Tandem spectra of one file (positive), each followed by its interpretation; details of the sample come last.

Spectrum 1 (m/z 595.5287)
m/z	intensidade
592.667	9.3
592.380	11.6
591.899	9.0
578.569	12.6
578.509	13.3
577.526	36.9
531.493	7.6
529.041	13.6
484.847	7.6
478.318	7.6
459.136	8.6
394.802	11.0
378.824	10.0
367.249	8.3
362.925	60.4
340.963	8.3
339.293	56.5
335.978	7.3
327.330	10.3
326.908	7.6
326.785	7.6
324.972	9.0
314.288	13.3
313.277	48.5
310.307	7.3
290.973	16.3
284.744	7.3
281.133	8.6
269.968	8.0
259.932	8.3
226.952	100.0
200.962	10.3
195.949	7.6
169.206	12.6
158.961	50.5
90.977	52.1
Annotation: Ion formula probably C37H71O5+. Some main peaks are unassigned, so the spectrum may be mixed. RT 9.9 min.

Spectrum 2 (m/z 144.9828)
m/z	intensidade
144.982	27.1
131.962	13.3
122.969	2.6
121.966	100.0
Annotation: Reads as inorganic or metal-containing ion. Confidence 0.80. RT 9.9 min.

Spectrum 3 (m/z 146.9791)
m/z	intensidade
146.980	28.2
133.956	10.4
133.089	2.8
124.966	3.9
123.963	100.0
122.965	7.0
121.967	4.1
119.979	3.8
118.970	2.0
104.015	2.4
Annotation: Reads as inorganic or metal-containing ion. Confidence 0.80. RT 10.0 min.

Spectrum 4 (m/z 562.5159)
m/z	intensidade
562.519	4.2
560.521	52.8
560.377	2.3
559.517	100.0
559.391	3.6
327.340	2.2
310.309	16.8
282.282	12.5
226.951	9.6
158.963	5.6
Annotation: The ion is C36H68NO3+. This scan alone may not settle the call. Some main peaks are unassigned, so the spectrum may be mixed. RT 10.0 min.

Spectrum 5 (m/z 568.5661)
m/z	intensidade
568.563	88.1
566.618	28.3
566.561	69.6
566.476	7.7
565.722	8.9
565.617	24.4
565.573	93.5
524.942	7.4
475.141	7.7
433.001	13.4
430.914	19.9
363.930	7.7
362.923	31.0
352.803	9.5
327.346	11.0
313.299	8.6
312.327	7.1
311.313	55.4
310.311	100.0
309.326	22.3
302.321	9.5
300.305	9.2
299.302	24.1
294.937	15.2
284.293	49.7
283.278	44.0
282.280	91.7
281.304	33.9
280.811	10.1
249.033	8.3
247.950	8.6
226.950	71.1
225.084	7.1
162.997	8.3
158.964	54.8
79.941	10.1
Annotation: Ion formula probably C36H74NO3+. Some main peaks are unassigned, so the spectrum may be mixed. RT 10.0 min.

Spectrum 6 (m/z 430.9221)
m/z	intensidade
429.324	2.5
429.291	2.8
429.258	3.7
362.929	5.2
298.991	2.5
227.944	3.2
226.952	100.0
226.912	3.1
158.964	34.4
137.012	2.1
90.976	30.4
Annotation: Reads as inorganic or metal-containing ion. Confidence 0.80. RT 10.1 min.

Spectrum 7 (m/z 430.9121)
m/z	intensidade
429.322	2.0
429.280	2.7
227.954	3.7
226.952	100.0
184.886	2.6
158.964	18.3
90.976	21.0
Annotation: Reads as inorganic or metal-containing ion. Confidence 0.80. RT 10.1 min.

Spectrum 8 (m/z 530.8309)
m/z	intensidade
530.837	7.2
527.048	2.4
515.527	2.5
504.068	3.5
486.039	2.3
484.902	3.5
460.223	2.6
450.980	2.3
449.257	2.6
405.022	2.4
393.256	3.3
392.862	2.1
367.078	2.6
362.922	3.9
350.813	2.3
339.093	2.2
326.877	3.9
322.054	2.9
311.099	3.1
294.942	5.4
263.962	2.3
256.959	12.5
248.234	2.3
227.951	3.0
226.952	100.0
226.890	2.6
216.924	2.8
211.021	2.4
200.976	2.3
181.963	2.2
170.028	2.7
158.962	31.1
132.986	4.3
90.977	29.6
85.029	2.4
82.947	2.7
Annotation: Reads as inorganic or metal-containing ion. Confidence 0.80. RT 10.1 min.

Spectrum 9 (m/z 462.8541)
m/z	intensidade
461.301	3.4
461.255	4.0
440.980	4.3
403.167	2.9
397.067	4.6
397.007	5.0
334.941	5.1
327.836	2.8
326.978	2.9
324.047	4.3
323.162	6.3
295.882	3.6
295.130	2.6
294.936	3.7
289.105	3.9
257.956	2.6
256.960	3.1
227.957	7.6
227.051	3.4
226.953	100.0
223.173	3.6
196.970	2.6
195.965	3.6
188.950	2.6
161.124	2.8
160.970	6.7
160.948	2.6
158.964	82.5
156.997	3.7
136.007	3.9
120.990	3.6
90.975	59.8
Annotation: Reads as inorganic or metal-containing ion. Confidence 0.80. RT 10.2 min.

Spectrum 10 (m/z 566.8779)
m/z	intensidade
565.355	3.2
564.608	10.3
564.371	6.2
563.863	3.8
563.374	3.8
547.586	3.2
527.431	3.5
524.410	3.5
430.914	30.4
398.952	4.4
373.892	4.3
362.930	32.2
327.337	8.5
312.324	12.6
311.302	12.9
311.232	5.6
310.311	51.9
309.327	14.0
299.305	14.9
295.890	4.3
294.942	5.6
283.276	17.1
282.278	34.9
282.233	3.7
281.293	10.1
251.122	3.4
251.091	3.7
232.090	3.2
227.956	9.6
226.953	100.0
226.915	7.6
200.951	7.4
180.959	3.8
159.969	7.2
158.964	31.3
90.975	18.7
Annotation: Reads as inorganic or metal-containing ion. This scan alone may not settle the call. Confidence 0.70. RT 10.2 min.

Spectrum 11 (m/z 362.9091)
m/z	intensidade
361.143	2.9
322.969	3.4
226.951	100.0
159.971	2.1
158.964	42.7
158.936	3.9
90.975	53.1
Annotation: Reads as inorganic or metal-containing ion. Confidence 0.80. RT 10.2 min.

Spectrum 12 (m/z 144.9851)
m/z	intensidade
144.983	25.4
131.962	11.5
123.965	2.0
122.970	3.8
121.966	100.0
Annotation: Ion formula probably C5H2N2NaS+. Some main peaks are unassigned, so the spectrum may be mixed. RT 10.3 min.

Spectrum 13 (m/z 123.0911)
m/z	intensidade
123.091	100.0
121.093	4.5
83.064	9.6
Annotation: Ion formula probably C7H11N2+. This scan alone may not settle the call. RT 10.3 min.

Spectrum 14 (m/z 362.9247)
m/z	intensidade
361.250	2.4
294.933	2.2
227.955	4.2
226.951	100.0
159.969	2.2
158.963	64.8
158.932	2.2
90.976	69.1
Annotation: Reads as inorganic or metal-containing ion. Confidence 0.80. RT 10.3 min.

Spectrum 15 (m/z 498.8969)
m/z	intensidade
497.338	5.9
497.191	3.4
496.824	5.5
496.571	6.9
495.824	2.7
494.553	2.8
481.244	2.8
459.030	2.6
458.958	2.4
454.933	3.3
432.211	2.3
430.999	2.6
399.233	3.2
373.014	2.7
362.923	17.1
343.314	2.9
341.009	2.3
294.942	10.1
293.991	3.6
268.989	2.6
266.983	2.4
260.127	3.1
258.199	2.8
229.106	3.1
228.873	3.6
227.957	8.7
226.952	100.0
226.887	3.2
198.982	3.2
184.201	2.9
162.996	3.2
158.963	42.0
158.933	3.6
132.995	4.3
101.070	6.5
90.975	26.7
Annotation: Reads as inorganic or metal-containing ion. Confidence 0.80. RT 10.3 min.

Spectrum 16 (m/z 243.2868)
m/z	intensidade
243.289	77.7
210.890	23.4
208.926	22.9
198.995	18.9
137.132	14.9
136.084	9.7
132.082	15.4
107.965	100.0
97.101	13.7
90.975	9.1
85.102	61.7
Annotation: Ion formula probably C16H36N+. The selected precursor is its M+1 isotope peak. RT 10.3 min.

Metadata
Organism: Homo sapiens
Mass spectrometer: impact
Preparation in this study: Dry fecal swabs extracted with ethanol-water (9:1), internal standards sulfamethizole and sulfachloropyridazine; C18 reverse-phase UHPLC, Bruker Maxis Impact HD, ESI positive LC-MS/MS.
Clinical group: healthy
Material: feces
Time: day 6
Extract: ethanol-water (9:1)
Method: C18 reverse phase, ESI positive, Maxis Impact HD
Project: Malawi Legume Study
Keywords: Stool, metabolomics
MassIVE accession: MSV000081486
